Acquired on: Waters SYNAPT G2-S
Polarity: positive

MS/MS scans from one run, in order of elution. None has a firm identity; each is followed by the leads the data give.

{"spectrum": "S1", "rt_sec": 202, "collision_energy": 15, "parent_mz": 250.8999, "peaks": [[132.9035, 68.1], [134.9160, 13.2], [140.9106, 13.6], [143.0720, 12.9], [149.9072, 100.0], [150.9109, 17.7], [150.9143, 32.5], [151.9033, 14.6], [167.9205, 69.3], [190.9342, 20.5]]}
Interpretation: Reads as inorganic or metal-containing ion. (p = 0.80)

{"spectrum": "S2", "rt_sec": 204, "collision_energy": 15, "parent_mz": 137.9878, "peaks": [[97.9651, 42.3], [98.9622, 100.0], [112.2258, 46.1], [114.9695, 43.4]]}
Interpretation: Reads as inorganic or metal-containing ion. (p = 0.80)

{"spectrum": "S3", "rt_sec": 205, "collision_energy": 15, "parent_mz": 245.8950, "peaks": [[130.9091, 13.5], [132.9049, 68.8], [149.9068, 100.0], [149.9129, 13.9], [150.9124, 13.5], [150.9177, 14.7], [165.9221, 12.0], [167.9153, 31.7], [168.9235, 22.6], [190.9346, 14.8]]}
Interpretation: Reads as inorganic or metal-containing ion. (p = 0.80)

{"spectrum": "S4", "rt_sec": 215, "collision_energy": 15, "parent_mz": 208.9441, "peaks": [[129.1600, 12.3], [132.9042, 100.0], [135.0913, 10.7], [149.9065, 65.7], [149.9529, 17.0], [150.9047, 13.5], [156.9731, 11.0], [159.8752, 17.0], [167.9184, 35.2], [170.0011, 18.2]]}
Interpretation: Reads as inorganic or metal-containing ion. This scan alone may not settle the call. (p = 0.78)

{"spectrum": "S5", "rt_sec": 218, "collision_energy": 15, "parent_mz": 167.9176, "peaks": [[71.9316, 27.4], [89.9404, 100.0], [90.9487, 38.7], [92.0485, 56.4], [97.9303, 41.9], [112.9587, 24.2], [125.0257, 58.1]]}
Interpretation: Reads as inorganic or metal-containing ion. This scan alone may not settle the call. (p = 0.78)

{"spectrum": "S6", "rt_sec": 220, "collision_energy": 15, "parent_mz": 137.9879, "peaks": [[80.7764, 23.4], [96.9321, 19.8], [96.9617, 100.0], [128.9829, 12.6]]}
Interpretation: Reads as inorganic or metal-containing ion. This scan alone may not settle the call. (p = 0.78)

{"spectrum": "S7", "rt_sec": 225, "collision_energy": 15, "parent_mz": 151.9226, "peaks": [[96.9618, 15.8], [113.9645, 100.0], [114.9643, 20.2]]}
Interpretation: Reads as inorganic or metal-containing ion. This scan alone may not settle the call. (p = 0.78)

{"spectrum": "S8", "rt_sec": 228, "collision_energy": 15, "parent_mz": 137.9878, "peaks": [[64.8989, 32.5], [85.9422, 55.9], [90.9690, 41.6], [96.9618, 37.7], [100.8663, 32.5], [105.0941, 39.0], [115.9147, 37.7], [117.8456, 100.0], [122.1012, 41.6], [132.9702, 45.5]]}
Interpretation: Reads as inorganic or metal-containing ion. This scan alone may not settle the call. (p = 0.77)

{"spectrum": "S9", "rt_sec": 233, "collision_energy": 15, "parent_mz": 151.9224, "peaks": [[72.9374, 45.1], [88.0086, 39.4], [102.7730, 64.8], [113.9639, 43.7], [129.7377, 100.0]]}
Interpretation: Reads as inorganic or metal-containing ion. This scan alone may not settle the call. (p = 0.78)

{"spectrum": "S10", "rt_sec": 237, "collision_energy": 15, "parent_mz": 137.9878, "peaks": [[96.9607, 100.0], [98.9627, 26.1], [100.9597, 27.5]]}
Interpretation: Reads as inorganic or metal-containing ion. This scan alone may not settle the call. (p = 0.78)

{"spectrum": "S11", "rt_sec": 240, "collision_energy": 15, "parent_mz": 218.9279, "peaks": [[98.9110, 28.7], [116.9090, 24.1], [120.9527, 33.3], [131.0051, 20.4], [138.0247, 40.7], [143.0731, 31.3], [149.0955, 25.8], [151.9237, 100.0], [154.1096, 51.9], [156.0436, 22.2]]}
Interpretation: Neutral losses: H3PO4 to 120.9527.

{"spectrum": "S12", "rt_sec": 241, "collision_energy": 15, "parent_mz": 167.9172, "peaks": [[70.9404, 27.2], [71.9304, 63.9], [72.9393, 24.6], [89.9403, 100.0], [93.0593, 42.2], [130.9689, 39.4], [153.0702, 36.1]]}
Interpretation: Reads as inorganic or metal-containing ion. This scan alone may not settle the call. (p = 0.78)

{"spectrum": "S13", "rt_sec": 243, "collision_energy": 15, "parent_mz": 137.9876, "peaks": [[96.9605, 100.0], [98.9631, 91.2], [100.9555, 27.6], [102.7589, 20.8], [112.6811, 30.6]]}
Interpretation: Reads as inorganic or metal-containing ion. This scan alone may not settle the call. (p = 0.78)

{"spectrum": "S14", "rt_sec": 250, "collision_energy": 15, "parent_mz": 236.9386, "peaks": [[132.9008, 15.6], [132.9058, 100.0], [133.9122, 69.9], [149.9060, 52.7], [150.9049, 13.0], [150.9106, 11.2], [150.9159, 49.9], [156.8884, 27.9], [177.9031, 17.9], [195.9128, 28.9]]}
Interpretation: Reads as inorganic or metal-containing ion. This scan alone may not settle the call. (p = 0.78)

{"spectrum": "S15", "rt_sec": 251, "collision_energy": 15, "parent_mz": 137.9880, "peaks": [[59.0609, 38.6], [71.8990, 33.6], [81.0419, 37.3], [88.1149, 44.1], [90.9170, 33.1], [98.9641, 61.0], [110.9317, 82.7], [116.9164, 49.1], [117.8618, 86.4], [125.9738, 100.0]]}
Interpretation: Reads as inorganic or metal-containing ion. This scan alone may not settle the call. (p = 0.78)

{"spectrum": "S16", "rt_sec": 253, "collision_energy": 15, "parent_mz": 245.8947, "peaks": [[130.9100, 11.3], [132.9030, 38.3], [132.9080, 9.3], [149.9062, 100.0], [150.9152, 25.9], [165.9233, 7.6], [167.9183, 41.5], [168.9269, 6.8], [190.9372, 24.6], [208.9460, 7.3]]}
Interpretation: Reads as inorganic or metal-containing ion. (p = 0.80)

{"spectrum": "S17", "rt_sec": 256, "collision_energy": 15, "parent_mz": 179.0645, "peaks": [[108.0039, 8.7], [109.0116, 5.4, "C6H5S+ (C3H6N2 lost)"], [135.0147, 30.3, "C7H5NS+•"], [136.0217, 100.0, "C7H6NS+ (C2H5N lost)"], [137.0253, 11.4], [163.0329, 15.1, "C8H7N2S+ (CH4 lost)"], [164.0418, 46.5, "C8H8N2S+•"], [165.0454, 5.4], [179.0643, 73.6, "precursor"]]}
Interpretation: [M+H]+ of C9H10N2S; best candidate, uncertain: N,N-dimethyl-1,3-benzothiazol-2-amine, CN(C)c1nc2ccccc2s1. (p = 0.66).
Structure candidates for C9H10N2S [M+H]+, most likely first: 0.66 N,N-dimethyl-1,3-benzothiazol-2-amine, CN(C)c1nc2ccccc2s1; 0.34 something else

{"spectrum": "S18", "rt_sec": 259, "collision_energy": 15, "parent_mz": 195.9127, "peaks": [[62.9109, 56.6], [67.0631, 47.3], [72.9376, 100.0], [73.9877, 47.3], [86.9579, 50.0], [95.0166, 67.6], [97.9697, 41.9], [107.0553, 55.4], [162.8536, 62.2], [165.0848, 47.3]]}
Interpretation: Reads as inorganic or metal-containing ion. This scan alone may not settle the call. (p = 0.78)

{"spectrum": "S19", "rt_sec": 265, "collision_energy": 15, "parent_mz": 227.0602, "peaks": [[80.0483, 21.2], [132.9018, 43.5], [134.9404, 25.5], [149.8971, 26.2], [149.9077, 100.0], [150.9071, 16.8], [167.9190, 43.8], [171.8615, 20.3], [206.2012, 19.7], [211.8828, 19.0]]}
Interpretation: Tentative composition C8H11N4O2S+. This scan alone may not settle the call. Some main peaks are unassigned, so the spectrum may be mixed.

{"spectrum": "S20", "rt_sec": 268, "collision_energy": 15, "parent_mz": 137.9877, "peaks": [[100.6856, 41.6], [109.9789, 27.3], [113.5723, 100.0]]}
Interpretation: Reads as inorganic or metal-containing ion. This scan alone may not settle the call. (p = 0.72)

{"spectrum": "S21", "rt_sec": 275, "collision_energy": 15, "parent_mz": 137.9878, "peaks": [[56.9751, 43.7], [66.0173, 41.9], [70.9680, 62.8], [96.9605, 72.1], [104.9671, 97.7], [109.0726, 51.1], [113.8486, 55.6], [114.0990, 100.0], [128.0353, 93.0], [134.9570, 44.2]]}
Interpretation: Reads as inorganic or metal-containing ion. This scan alone may not settle the call. (p = 0.78)

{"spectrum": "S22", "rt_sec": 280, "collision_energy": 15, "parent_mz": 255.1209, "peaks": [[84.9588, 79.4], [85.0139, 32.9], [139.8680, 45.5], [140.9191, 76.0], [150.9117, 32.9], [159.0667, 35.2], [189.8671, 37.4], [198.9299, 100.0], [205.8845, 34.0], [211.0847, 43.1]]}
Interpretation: Unassigned.

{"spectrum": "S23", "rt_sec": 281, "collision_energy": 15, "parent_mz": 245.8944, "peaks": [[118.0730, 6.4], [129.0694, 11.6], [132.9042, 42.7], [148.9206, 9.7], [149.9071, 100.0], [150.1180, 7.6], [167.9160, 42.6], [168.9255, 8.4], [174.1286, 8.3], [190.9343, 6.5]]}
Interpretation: Reads as inorganic or metal-containing ion. (p = 0.80)

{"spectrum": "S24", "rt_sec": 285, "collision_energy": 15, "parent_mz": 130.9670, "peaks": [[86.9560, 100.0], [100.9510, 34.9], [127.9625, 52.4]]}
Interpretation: Reads as inorganic or metal-containing ion. This scan alone may not settle the call. (p = 0.78)

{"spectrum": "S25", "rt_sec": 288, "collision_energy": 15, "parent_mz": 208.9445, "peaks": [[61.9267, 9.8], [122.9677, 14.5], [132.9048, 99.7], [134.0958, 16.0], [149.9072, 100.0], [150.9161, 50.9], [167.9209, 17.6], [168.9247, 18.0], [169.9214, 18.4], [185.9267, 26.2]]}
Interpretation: Reads as inorganic or metal-containing ion. (p = 0.80)

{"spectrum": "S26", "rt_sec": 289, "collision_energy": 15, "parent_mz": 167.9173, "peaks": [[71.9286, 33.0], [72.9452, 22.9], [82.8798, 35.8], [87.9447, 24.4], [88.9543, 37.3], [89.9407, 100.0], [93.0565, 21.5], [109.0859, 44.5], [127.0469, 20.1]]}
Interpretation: Reads as inorganic or metal-containing ion. This scan alone may not settle the call. (p = 0.78)

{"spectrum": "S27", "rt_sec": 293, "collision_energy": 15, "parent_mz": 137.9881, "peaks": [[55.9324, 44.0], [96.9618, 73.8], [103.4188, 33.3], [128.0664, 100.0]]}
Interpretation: Reads as inorganic or metal-containing ion. This scan alone may not settle the call. (p = 0.78)

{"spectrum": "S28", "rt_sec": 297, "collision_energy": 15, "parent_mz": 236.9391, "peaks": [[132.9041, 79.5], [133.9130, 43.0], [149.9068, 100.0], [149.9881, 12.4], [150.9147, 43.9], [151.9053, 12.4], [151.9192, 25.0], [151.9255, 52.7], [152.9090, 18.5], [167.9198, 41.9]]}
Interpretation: Reads as inorganic or metal-containing ion. (p = 0.80)

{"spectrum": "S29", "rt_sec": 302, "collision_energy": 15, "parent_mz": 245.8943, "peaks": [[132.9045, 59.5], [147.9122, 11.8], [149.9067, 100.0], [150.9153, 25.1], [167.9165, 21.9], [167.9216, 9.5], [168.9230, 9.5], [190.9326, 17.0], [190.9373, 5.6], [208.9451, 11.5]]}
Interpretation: Reads as inorganic or metal-containing ion. (p = 0.80)

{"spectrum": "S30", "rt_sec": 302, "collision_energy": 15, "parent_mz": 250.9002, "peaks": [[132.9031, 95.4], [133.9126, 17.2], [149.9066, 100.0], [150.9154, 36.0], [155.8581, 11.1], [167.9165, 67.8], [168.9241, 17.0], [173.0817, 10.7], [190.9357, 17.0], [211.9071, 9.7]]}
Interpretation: Reads as inorganic or metal-containing ion. (p = 0.80)

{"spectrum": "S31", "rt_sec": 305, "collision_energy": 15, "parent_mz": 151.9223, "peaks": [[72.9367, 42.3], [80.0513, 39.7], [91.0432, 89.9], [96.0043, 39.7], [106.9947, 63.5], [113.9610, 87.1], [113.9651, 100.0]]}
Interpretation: Reads as inorganic or metal-containing ion. This scan alone may not settle the call. (p = 0.75)

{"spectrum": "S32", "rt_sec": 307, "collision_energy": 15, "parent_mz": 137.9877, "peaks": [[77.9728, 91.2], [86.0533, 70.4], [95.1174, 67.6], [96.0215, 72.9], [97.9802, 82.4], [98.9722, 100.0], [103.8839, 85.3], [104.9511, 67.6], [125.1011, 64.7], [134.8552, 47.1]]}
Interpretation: Reads as inorganic or metal-containing ion. This scan alone may not settle the call. (p = 0.75)

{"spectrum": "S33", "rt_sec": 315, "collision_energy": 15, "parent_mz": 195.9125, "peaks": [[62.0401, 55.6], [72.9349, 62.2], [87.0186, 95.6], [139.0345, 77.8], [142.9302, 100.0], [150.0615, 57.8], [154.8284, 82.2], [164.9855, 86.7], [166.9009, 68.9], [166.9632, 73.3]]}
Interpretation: Reads as inorganic or metal-containing ion. This scan alone may not settle the call. (p = 0.77)

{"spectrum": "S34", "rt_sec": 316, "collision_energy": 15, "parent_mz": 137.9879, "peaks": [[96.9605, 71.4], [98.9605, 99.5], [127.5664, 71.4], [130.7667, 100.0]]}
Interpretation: Reads as inorganic or metal-containing ion. This scan alone may not settle the call. (p = 0.78)
